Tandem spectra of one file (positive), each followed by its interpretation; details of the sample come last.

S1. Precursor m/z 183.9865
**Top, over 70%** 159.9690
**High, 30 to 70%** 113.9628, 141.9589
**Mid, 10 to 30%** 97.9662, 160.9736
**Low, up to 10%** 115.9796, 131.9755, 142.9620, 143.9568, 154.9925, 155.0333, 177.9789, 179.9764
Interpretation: Reads as inorganic or metal-containing ion. RT 0.4 min.

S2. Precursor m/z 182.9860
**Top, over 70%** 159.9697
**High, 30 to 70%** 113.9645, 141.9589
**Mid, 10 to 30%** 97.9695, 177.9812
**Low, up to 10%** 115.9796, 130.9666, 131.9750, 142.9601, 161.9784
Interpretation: Reads as inorganic or metal-containing ion. RT 0.4 min.

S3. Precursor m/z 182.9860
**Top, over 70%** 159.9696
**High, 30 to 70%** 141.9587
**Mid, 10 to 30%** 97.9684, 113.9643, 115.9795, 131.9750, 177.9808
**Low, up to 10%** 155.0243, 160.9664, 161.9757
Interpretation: Reads as inorganic or metal-containing ion. RT 0.4 min.

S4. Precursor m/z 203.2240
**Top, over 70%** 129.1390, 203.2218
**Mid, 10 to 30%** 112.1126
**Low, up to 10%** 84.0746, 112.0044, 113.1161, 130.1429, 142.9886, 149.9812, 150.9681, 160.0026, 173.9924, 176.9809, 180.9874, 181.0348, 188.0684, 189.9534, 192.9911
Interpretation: Tentatively Spermine, NCCCNCCCCNCCCN (C10H26N4, [M+H]+). Likely class: Organonitrogen compounds. RT 0.4 min.
Candidates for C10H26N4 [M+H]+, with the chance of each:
- Spermine, NCCCNCCCCNCCCN 0.62
- other 0.38
Peak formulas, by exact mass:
- 129.1390 C7H17N2+ (C3H10N2 lost)
- 203.2218 C10H27N4+ (precursor)

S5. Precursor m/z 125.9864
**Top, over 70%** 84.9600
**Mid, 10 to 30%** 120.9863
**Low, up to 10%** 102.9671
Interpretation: Reads as inorganic or metal-containing ion. RT 0.4 min.

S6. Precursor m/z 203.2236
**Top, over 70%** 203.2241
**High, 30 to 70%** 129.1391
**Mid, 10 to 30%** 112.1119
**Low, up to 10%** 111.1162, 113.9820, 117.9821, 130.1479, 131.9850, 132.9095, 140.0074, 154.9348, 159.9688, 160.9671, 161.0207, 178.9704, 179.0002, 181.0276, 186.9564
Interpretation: [M+H]+ of C10H26N4, probably Spermine, NCCCNCCCCNCCCN. Likely class: Organonitrogen compounds. This scan alone may not settle the call. RT 0.4 min.
Candidates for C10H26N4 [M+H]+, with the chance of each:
- Spermine, NCCCNCCCCNCCCN 0.87
- other 0.13
Peak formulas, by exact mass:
- 111.1162 C8H15+ (C2H12N4 lost)
- 129.1391 C7H17N2+ (C3H10N2 lost)
- 203.2241 C10H27N4+ (precursor)

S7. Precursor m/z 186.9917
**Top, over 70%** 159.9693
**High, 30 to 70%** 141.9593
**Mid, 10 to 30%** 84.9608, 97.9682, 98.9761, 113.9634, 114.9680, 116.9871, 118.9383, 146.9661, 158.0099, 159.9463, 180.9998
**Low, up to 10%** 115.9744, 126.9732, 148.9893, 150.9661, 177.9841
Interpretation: Tentative formulas, best first: C4H3N4O3S+ (score 0.14, explains 47%). RT 0.4 min.

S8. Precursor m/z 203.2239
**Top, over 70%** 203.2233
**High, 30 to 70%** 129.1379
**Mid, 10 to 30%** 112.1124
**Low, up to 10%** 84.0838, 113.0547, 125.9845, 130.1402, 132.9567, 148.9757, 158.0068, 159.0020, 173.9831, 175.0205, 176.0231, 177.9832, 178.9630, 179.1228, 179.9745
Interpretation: C10H27N4+; most likely C10H26N4 as [M+H]+. No structure assigned. Likely class: Organonitrogen compounds. RT 0.4 min.
Candidates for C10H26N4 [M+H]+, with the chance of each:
- Spermine, NCCCNCCCCNCCCN 0.32
- Thermospermine, NCCCCNCCCNCCCN 0.09
- other 0.59
Peak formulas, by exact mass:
- 129.1379 C7H17N2+ (C3H10N2 lost)
- 203.2233 C10H27N4+ (precursor)

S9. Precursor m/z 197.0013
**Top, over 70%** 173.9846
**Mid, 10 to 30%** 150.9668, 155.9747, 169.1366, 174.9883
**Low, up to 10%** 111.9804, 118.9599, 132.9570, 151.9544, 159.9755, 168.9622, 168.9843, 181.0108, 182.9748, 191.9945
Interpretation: Reads as inorganic or metal-containing ion. RT 0.5 min.

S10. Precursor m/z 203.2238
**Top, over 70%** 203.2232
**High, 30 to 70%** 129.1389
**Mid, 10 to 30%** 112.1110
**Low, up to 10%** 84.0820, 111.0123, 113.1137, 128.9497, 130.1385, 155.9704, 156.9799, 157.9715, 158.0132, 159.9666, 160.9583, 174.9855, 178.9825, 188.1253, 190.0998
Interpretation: Tentatively Spermine, NCCCNCCCCNCCCN (C10H26N4, [M+H]+). Likely class: Organonitrogen compounds. RT 0.5 min.
Candidates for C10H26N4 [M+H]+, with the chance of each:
- Spermine, NCCCNCCCCNCCCN 0.63
- other 0.37
Peak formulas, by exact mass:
- 84.0820 C5H10N+
- 129.1389 C7H17N2+ (C3H10N2 lost)
- 203.2232 C10H27N4+ (precursor)

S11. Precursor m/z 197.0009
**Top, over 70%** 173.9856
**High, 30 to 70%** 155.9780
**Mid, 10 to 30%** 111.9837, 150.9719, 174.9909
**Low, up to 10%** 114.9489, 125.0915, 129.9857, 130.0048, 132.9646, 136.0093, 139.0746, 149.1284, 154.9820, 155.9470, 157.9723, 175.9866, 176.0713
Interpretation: Reads as inorganic or metal-containing ion. RT 0.5 min.

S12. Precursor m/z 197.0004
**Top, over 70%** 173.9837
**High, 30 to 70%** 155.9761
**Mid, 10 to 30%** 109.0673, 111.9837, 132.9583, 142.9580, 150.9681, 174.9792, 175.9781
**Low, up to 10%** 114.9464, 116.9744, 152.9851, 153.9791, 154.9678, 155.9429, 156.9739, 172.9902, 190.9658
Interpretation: Reads as inorganic or metal-containing ion. RT 0.5 min.

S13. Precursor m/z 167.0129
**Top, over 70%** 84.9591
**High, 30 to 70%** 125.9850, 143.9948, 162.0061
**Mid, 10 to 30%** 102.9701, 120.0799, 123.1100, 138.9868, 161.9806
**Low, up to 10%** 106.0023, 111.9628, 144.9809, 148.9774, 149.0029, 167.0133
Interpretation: Reads as inorganic or metal-containing ion. RT 0.5 min.

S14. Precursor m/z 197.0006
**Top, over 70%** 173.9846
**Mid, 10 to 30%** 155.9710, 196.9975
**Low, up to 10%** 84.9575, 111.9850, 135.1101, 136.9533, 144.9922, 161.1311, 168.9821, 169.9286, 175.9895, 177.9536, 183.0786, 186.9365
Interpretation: Reads as inorganic or metal-containing ion. RT 0.5 min.

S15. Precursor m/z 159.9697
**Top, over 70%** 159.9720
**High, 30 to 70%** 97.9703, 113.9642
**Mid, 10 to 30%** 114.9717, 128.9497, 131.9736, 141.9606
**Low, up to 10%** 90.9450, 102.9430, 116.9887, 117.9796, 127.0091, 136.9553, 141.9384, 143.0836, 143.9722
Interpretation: Reads as inorganic or metal-containing ion. RT 0.7 min.

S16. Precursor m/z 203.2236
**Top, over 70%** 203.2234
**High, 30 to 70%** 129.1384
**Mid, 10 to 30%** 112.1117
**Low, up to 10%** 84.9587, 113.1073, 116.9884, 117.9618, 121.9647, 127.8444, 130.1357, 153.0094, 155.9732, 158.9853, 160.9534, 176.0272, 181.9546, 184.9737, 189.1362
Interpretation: [M+H]+ of C10H26N4; a weak lead is Spermine, NCCCNCCCCNCCCN or something close to it. RT 0.7 min.
Candidates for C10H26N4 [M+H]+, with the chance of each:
- Spermine, NCCCNCCCCNCCCN 0.44
- Thermospermine, NCCCCNCCCNCCCN 0.03
- other 0.53
Peak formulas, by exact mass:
- 129.1384 C7H17N2+ (C3H10N2 lost)
- 203.2234 C10H27N4+ (precursor)

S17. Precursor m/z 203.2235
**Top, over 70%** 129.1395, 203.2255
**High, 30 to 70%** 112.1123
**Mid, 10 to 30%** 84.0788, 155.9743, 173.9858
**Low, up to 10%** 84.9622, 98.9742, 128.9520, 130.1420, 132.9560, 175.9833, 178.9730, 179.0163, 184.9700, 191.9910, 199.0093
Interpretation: Low-mass fragments fit 129.1395 C7H17N2+. RT 0.7 min.

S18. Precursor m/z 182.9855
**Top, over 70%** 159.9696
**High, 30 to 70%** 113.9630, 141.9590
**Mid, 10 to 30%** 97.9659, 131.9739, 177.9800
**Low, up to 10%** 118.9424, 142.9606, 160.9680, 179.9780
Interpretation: Reads as inorganic or metal-containing ion. RT 0.7 min.

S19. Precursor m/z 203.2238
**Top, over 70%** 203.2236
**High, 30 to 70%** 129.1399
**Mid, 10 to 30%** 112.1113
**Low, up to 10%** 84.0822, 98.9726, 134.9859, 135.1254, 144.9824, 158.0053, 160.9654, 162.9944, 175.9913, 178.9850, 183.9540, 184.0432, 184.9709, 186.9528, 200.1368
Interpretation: [M+H]+ of C10H26N4; a weak lead is Spermine, NCCCNCCCCNCCCN or something close to it. Likely class: Organonitrogen compounds. RT 0.7 min.
Candidates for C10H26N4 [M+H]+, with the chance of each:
- Spermine, NCCCNCCCCNCCCN 0.44
- Thermospermine, NCCCCNCCCNCCCN 0.08
- other 0.48
Peak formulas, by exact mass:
- 84.0822 C5H10N+
- 129.1399 C7H17N2+ (C3H10N2 lost)
- 203.2236 C10H27N4+ (precursor)

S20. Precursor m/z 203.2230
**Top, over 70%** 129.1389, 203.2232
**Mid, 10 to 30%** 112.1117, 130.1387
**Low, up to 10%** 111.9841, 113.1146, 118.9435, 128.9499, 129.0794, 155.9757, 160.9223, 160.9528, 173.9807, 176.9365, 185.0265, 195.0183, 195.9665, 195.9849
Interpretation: Tentatively Spermine, NCCCNCCCCNCCCN (C10H26N4, [M+H]+). RT 0.8 min.
Candidates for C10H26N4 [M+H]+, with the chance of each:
- Spermine, NCCCNCCCCNCCCN 0.63
- other 0.37
Peak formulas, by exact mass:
- 129.1389 C7H17N2+ (C3H10N2 lost)
- 203.2232 C10H27N4+ (precursor)

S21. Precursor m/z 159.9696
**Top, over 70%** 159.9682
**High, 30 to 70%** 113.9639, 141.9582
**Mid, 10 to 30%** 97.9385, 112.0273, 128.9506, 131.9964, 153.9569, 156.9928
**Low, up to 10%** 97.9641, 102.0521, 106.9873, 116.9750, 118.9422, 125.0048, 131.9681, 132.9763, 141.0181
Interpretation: Best ion formula, uncertain: C4H2NO4S+. This spectrum alone may not be enough to confirm it. RT 0.8 min.

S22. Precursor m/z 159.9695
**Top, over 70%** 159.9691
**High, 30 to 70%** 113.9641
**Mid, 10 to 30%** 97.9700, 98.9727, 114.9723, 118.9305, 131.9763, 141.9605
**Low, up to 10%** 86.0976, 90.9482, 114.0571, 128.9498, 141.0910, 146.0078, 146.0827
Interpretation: Reads as inorganic or metal-containing ion. RT 0.8 min.

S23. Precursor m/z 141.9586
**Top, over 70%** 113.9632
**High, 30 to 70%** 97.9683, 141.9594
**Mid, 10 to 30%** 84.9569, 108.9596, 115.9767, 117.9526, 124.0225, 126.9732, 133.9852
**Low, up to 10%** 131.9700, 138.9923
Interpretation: Reads as inorganic or metal-containing ion. RT 0.8 min.

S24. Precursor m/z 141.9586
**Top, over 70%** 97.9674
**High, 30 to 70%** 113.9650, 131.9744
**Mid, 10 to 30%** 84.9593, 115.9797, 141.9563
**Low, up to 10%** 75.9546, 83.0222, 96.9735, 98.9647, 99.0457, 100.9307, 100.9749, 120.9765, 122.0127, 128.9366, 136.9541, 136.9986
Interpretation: Reads as inorganic or metal-containing ion. RT 0.9 min.

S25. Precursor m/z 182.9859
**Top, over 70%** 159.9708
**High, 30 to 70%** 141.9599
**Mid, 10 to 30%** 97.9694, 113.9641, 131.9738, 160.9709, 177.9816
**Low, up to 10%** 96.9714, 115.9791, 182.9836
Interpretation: Reads as inorganic or metal-containing ion. RT 0.9 min.

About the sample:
MS platform: maXis
Run type: blank
Data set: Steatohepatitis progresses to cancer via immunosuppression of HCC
